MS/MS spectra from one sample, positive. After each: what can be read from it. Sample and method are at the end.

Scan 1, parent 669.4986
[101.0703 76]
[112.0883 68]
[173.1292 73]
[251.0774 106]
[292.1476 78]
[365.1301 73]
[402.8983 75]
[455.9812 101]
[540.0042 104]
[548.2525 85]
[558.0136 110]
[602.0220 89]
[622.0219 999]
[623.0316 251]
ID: Fragments with one fitting formula: 101.0703 C4H9N2O+. It comes off at 3.2 min.

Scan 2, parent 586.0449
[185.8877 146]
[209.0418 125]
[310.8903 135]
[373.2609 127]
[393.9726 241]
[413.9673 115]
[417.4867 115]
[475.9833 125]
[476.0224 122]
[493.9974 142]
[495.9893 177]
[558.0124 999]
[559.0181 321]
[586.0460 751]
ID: Precursor loses C2H4 to 558.0124. It comes off at 2.5 min.

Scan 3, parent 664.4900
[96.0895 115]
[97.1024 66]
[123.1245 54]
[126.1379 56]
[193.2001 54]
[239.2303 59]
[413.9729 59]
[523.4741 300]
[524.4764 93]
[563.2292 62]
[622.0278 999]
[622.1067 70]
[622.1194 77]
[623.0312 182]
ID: Tentative composition C35H71NO8P+. Some main peaks are unassigned, so the spectrum may be mixed. It comes off at 0.3 min.

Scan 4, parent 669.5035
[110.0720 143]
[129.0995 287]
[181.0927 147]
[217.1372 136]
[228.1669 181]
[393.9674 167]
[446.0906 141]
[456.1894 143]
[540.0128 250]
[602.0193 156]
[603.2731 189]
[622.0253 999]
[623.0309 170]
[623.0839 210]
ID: Unknown. It comes off at 4.1 min.

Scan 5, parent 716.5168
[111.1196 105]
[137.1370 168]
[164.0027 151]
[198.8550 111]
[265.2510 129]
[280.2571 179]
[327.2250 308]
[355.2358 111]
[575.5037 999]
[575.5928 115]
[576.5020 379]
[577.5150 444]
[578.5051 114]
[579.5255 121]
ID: Likely the lipid PE 34:2 (C39H74NO8P, [M+H]+). It comes off at 7.6 min.
Peaks: 265.2510 = C18H33O+ | 575.5037 = C37H67O4+ | 576.5020 = C36H66NO4+

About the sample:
Source given for the study: environmental samples
Instrument: maXis
Preparation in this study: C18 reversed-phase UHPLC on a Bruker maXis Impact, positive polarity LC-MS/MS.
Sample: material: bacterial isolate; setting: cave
Project: Cave Bacteria Metabolic Profiling
Repository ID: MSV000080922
